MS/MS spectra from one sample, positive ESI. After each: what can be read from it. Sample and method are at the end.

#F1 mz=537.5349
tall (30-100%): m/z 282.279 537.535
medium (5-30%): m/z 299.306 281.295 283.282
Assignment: Composition C34H69N2O2+; not identified further. This scan alone may not settle the call. RT = 628 s

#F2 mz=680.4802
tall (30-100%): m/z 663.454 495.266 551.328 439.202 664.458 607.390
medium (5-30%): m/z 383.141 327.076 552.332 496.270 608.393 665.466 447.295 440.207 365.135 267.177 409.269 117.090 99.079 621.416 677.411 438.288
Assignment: Composition C42H67NO4P+; not identified further. RT = 618 s

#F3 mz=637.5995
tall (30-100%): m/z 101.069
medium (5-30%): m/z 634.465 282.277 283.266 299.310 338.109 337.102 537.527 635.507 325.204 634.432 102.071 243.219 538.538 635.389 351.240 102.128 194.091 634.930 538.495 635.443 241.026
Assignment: Likely inorganic or metal-containing ion. This scan alone may not settle the call. RT = 629 s

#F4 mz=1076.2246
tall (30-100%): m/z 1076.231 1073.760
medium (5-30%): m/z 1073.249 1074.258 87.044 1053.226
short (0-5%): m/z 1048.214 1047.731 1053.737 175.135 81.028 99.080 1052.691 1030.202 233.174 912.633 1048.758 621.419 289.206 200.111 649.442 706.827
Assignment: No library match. No confident formula. By mass alone: 99.080 C6H11O+, 87.044 C4H7O2+. RT = 645 s

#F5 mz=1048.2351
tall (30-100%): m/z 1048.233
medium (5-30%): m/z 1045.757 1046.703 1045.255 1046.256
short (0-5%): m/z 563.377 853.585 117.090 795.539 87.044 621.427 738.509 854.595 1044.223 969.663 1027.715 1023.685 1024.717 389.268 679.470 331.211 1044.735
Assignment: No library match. No confident formula. By mass alone: 117.090 C6H13O2+, 87.044 C4H7O2+. RT = 636 s

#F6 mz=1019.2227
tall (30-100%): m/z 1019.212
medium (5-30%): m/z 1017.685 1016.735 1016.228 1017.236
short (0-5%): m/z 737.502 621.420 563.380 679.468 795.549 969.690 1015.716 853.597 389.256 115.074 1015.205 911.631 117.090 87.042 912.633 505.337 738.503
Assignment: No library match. No confident formula. By mass alone: 117.090 C6H13O2+, 115.074 C6H11O2+. RT = 624 s

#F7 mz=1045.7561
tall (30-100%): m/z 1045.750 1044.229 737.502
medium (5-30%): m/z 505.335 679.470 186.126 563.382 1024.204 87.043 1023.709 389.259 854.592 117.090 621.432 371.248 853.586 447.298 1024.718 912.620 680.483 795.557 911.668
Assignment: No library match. No confident formula. By mass alone: 87.043 C4H7O2+. RT = 635 s

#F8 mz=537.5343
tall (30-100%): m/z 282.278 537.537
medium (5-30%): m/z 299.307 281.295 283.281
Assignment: [M+H]+ of C34H68N2O2; a weak lead is N-[2-(hexadecanoylamino)ethyl]hexadecanamide, CCCCCCCCCCCCCCCC(=O)NCCNC(=O)CCCCCCCCCCCCCCC or something close to it. This scan alone may not settle the call. RT = 628 s.
Peaks:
- 537.537 = C34H69N2O2+ precursor
- 282.278 = C18H36NO+
Ranked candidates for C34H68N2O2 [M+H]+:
- N-[2-(hexadecanoylamino)ethyl]hexadecanamide, CCCCCCCCCCCCCCCC(=O)NCCNC(=O)CCCCCCCCCCCCCCC: 0.70
- something else: 0.30

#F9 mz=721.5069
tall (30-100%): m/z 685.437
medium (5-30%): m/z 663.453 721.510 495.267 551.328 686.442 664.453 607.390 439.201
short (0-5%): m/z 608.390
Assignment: Tentative composition C44H70N2O4P+. This ion alone may not settle the call. Much of the strong signal is not assigned to this ion. RT = 618 s

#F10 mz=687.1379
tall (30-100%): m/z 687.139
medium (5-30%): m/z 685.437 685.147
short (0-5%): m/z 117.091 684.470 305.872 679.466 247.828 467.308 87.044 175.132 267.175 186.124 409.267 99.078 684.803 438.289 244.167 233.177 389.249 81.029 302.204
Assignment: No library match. No confident formula. By mass alone: 87.044 C4H7O2+. RT = 615 s

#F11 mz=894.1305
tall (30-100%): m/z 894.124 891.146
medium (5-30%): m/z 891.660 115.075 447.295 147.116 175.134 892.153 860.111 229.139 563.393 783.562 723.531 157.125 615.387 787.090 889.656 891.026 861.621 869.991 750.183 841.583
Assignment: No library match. No confident formula. By mass alone: 147.116 C11H15+, 115.075 C6H11O2+. RT = 609 s

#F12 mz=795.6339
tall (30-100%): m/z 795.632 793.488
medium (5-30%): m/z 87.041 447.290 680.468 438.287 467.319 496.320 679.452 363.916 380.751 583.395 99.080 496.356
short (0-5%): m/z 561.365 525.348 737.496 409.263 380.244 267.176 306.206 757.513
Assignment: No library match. No confident formula. By mass alone: 99.080 C6H11O+. RT = 644 s

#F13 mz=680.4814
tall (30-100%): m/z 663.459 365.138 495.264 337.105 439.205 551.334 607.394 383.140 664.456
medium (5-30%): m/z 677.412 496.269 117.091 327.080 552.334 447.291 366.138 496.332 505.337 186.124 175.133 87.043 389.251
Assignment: Tentative composition C42H67NO4P+. RT = 616 s

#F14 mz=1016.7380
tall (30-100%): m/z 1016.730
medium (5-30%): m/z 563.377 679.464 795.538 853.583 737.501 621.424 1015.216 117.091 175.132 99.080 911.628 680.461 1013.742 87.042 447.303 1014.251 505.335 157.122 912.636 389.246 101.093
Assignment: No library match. No confident formula. By mass alone: 157.122 C9H17O2+, 117.091 C6H13O2+, 99.080 C6H11O+. RT = 621 s

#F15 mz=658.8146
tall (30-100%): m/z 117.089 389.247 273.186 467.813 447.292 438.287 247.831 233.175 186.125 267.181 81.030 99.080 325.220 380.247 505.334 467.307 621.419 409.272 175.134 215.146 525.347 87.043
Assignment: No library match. No confident formula. By mass alone: 99.080 C6H11O+, 87.043 C4H7O2+. RT = 604 s

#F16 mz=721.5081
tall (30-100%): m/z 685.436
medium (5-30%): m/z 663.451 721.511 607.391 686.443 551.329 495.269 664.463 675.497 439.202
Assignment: Tentative composition C44H70N2O4P+. This ion alone may not settle the call. Much of the strong signal is not assigned to this ion. RT = 617 s

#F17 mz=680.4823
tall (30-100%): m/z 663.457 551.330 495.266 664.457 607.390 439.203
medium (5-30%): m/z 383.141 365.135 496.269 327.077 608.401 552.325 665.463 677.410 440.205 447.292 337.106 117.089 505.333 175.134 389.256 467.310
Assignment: Tentative composition C42H67NO4P+. This scan alone may not settle the call. RT = 617 s

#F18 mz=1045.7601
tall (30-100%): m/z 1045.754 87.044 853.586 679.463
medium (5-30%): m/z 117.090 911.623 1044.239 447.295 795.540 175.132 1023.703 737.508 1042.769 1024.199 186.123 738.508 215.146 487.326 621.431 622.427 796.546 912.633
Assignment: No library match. No confident formula. By mass alone: 117.090 C6H13O2+, 87.044 C4H7O2+. RT = 636 s

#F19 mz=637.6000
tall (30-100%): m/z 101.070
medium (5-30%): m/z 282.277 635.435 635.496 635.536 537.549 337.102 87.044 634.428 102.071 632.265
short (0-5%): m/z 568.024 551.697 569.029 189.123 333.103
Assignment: Likely inorganic or metal-containing ion. This scan alone may not settle the call. RT = 629 s

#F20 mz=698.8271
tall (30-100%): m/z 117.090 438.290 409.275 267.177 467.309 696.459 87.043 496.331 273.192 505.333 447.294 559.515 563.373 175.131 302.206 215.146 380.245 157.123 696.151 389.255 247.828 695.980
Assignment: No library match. No confident formula. By mass alone: 117.090 C6H13O2+, 87.043 C4H7O2+. RT = 634 s

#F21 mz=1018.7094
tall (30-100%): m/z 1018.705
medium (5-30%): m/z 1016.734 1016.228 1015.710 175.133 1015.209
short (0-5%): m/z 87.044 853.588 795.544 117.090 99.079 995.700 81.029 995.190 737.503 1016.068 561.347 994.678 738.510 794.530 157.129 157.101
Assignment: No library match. No confident formula. By mass alone: 117.090 C6H13O2+, 87.044 C4H7O2+. RT = 612 s

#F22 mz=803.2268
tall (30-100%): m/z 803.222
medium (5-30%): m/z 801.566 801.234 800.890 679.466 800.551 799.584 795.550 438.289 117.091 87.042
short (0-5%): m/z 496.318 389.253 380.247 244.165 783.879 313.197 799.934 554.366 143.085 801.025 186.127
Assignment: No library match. No confident formula. By mass alone: 143.085 C11H11+, 117.091 C6H13O2+. RT = 621 s

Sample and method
Organism or sample type: Homo sapiens
Instrument: maXis
Material: feces
Title: Danone fermentation study
MassIVE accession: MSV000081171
